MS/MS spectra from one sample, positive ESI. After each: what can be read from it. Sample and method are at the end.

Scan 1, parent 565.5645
328.3463:45 327.3331:91 311.3149:224 310.3087:634[C20H40NO+] 309.3209:123 299.3074:190 283.2783:121 282.2780:999[C18H36NO+] 281.2906:139 265.2708:89 264.2678:274[C18H34N+] 223.1329:43 163.1447:44 107.0889:50
Interpretation: Tentatively N-[2-(hexadecanoylamino)ethyl]octadecanamide, CCCCCCCCCCCCCCCCCC(=O)NCCNC(=O)CCCCCCCCCCCCCCC or a related isomer (C36H72N2O2, [M+H]+). A better scan would help confirm this. RT = 596 s.
Chance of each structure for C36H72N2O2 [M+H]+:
  N-[2-(hexadecanoylamino)ethyl]octadecanamide, CCCCCCCCCCCCCCCCCC(=O)NCCNC(=O)CCCCCCCCCCCCCCC: 0.69
  not listed: 0.31

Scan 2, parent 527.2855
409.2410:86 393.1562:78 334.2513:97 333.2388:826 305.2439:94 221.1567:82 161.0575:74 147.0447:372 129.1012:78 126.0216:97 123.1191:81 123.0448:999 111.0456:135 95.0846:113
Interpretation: Ion formula probably C27H43O10+. A better scan would help confirm this. RT = 350 s

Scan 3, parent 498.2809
337.2733:76[C21H37O3+] 327.2696:77 314.2761:168 313.2738:999[C19H37O3+] 293.2204:72 257.2415:76 194.9949:65 184.0724:219[C5H15NO4P+] 176.9905:72 173.0227:228 155.0110:117 111.1150:66 109.1027:166 95.0866:170
Interpretation: Tentatively the lipid LPS 16:0 (C22H44NO9P, [M+H]+). A better scan would help confirm this. RT = 386 s

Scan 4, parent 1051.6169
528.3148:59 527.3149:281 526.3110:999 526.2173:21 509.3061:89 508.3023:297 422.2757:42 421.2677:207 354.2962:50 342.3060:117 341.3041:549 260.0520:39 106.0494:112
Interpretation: Composition C48H97N2O18P2+; not identified further. RT = 419 s

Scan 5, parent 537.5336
310.3187:24 299.3049:101[C18H39N2O+] 284.2794:40 283.2799:210 282.2772:999[C18H36NO+] 281.2946:73[C18H37N2+] 228.0550:23
Interpretation: Tentatively N-[2-(hexadecanoylamino)ethyl]hexadecanamide, CCCCCCCCCCCCCCCC(=O)NCCNC(=O)CCCCCCCCCCCCCCC or a related isomer (C34H68N2O2, [M+H]+). RT = 606 s.
Chance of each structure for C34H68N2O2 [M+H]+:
  N-[2-(hexadecanoylamino)ethyl]hexadecanamide, CCCCCCCCCCCCCCCC(=O)NCCNC(=O)CCCCCCCCCCCCCCC: 0.67
  not listed: 0.33

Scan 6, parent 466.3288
392.2792:82 312.3252:100[C20H42NO+] 312.2949:69 295.3134:166 294.3155:999[C20H40N+] 294.2500:69 266.2770:56 265.1517:47 246.0853:47 212.1659:56 184.0729:123[C5H15NO4P+] 155.0083:97 98.9813:74 96.0883:66
Interpretation: Likely the lipid LPE O-18:1 (C23H48NO6P, [M+H]+). A better scan would help confirm this. RT = 442 s

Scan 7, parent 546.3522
546.3524:85[precursor] 488.2804:86 487.2821:219 487.2213:27 461.2754:26 342.3041:132 341.3053:451[C21H41O3+] 285.2758:67 184.0717:122[C9H12O4+•] 161.1363:26 146.9820:999[C2H5NaO4P+] 125.0970:25 123.1131:29 95.0759:41
Interpretation: Likely the lipid LPC 18:0 (C26H54NO7P, [M+Na]+). RT = 435 s

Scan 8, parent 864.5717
546.3454:24 545.3419:297 544.3370:999[C28H51NO7P+] 544.2668:38 522.3559:24 486.2603:52[C24H41NO7P+] 485.2620:182 184.0792:27 105.1112:25 104.1067:193[C5H14NO+] 104.0321:22
Interpretation: Ion formula probably C48H83NO10P+. A better scan would help confirm this. RT = 411 s

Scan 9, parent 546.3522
546.3494:75[precursor] 488.2883:68 487.2750:415 343.3054:67 342.3071:273 342.2787:78[C23H36NO+] 341.3054:636[C21H41O3+] 207.9967:79[C3H8NNaO6P+] 184.0739:390 176.9888:74 153.1638:64[C11H21+] 146.9806:999[C2H5NaO4P+] 104.1052:154 87.0431:63[C4H7O2+]
Interpretation: Likely the lipid LPC 18:0 (C26H54NO7P, [M+Na]+). RT = 433 s

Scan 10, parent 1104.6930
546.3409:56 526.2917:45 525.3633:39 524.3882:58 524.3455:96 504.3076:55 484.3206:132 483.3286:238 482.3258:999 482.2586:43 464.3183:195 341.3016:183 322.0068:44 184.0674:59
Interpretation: Tentatively the lipid LPC 20:4 (C28H50NO7P, [2M+NH4]+). Another ion of the same compound would help confirm this. RT = 434 s

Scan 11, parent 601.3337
343.3105:22 342.3075:260 341.3049:999[C21H41O3+] 335.0689:46 268.2722:21 261.0337:58 249.2586:29 243.0295:26 173.0168:34 155.0081:178 141.0181:27 121.1023:38 109.1013:70[C8H13+] 98.9831:47[H4O4P+]
Interpretation: Likely the lipid LPI 18:0 (C27H53O12P, [M+H]+). A better scan would help confirm this. RT = 407 s

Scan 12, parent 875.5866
480.3250:48[C34H42NO+] 459.2466:63 440.2986:45[C24H42NO6+] 439.2992:329 438.2977:999 421.2747:42 420.2880:203 395.2581:71 341.3082:46 284.2945:234[C18H38NO+] 267.2921:49 266.2834:138[C18H36N+] 184.0753:56[C12H10NO+] 142.0285:51
Interpretation: Tentatively the lipid LPE O-16:1 (C21H44NO6P, [2M+H]+). Another ion of the same compound would help confirm this. RT = 407 s

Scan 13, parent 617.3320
443.3187:98 423.2898:124[C28H39O3+] 291.0857:253[C15H15O6+] 248.0961:83 247.0952:240[C14H15O4+] 245.0804:94[C14H13O4+] 217.0835:406 205.1216:114[C13H17O2+] 192.1065:148 191.1064:664[C12H15O2+] 177.0891:114 175.0743:250[C11H11O2+] 151.0753:999[C9H11O2+] 95.0815:103
Interpretation: Ion formula probably C34H49O10+. RT = 397 s

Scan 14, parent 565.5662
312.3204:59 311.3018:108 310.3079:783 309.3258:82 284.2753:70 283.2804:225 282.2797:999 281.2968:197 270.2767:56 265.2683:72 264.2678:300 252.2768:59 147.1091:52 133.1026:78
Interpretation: Ion formula probably C36H73N2O2+. A better scan would help confirm this. RT = 592 s

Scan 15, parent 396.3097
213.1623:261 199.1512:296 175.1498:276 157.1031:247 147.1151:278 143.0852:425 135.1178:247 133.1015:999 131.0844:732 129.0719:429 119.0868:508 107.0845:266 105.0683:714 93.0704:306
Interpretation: Tentatively the lipid MG 20:4 (C23H38O4, [M+NH4]+). RT = 464 s

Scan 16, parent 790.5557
520.3333:61 519.3260:323 518.3202:999 518.1911:34 496.3382:28 476.2841:30 460.2464:111[C22H39NO7P+] 459.2471:411[C23H40O7P+] 454.2736:26 398.2262:25 313.2765:98 185.0720:35 184.0741:370 146.9808:173
Interpretation: Ion formula probably C42H81NO10P+. A better scan would help confirm this. RT = 395 s

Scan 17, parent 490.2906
490.2876:82[precursor] 432.2138:279 431.2144:999[C19H37NaO7P+] 285.2430:439 281.2019:61 243.1403:61 184.0753:62[C12H10NO+] 156.0749:70 146.9814:610[C2H5NaO4P+] 120.0792:72 108.0807:66[C7H10N+] 105.1099:88 104.1054:670 95.0546:62
Interpretation: Tentatively the lipid LPC 14:0 (C22H46NO7P, [M+Na]+). RT = 363 s

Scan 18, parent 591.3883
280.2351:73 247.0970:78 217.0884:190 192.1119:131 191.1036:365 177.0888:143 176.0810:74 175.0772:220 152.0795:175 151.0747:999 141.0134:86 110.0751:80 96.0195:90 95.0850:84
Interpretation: Ion formula probably C34H55O8+. A better scan would help confirm this. Much of the strong signal is not assigned to this ion. RT = 441 s

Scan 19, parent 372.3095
245.2237:284 161.1308:313 149.1330:298[C11H17+] 147.1146:333 133.0985:344 123.1185:208 121.1005:211[C9H13+] 119.0864:250 109.1003:756[C8H13+] 105.0713:317 95.0847:999[C7H11+] 93.0709:269 81.0698:417[C6H9+] 79.0561:249
Interpretation: Likely the lipid MG 18:2 (C21H38O4, [M+NH4]+). RT = 466 s

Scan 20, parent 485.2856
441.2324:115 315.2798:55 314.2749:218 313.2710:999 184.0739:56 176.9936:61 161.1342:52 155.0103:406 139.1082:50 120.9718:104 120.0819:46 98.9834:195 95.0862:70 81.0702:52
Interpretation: Composition C22H46O9P+; not identified further. A better scan would help confirm this. RT = 391 s

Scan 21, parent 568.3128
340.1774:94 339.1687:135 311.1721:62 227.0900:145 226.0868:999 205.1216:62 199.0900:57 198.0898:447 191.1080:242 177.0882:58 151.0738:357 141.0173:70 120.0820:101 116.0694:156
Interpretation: Ion formula probably C29H46NO10+. A better scan would help confirm this. RT = 347 s

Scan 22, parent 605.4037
487.2752:52 419.3417:33 337.2302:130 293.2103:56[C18H29O3+] 199.0211:83 193.1998:35 184.0777:93 166.0934:169 165.0907:999[C10H13O2+] 148.0000:37 146.9806:35 137.0958:49[C9H13O+] 91.0544:37 86.0981:40
Interpretation: Ion C35H57O8+, likely [M+H]+ of C35H56O8; structure open. RT = 451 s

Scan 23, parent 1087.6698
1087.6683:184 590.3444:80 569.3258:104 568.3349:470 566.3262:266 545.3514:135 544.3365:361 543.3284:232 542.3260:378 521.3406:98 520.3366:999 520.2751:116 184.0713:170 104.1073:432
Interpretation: Composition C56H101N2O14P2+; not identified further. A better scan would help confirm this. Much of the strong signal is not assigned to this ion. RT = 388 s

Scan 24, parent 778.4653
500.3127:30 351.1012:36 350.0934:50[C20H17NO3P+] 350.0589:31 275.0723:128 273.2233:31 271.7006:39 185.0753:103 184.0724:999[C5H15NO4P+] 165.0927:70 161.1200:34 145.1237:29 86.0977:37
Interpretation: Tentatively the lipid PS 36:7 (C42H68NO10P, [M+H]+). RT = 541 s

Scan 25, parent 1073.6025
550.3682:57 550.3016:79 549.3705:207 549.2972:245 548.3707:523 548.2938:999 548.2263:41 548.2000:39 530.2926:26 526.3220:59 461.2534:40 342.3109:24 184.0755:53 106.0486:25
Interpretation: Ion formula probably C48H96N2NaO18P2+. A better scan would help confirm this. Much of the strong signal is not assigned to this ion. RT = 420 s

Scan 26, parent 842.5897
549.3576:22 548.3588:29 547.3604:239 546.3525:999[C28H53NO7P+] 546.2691:47 544.3345:27 488.2787:64 487.2802:344[C25H44O7P+] 341.2999:73 184.0703:45 146.9820:123
Interpretation: Ion formula probably C46H85NO10P+. A better scan would help confirm this. RT = 434 s

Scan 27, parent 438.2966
438.3008:35[precursor] 420.2835:25 364.2679:41 285.2954:104 284.2918:236 268.2887:30 267.2885:131 266.2844:999[C18H36N+] 184.0717:23 155.0090:63[C3H8O5P+] 98.9820:34 97.1028:20
Interpretation: Tentatively the lipid LPE O-16:1 (C21H44NO6P, [M+H]+). A better scan would help confirm this. RT = 403 s

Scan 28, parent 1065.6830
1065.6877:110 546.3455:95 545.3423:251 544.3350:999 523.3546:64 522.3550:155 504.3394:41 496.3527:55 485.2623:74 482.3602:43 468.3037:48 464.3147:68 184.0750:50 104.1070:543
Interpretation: Composition C52H104N2NaO14P2+; not identified further. Much of the strong signal is not assigned to this ion. RT = 411 s

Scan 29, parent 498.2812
326.2748:63 313.2743:255[C19H37O3+] 186.0699:54 184.0720:999[C5H15NO4P+] 184.0425:72 179.1197:55 178.0336:51[C5H8NO6+] 173.0257:50 155.0103:118[C3H8O5P+] 126.0040:51 125.0009:153 106.0450:49 104.1077:76 98.9826:114
Interpretation: Tentatively the lipid LPS 16:0 (C22H44NO9P, [M+H]+). RT = 390 s

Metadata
Organism: Mus musculus
Acquired on: maXis
Preparation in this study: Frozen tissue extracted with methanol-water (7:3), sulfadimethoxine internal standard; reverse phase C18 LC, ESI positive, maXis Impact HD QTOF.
Run details: treatment: gavage of Taurocholic acid; method: C18 reverse phase, ESI positive, maXis Impact HD; extract: methanol-water (7:3); background: antibiotic treated (ampicillin, vancomycin, neomycin, metronidazole); health: healthy; material: colon
Title: Antibiotic Mice All Tissue
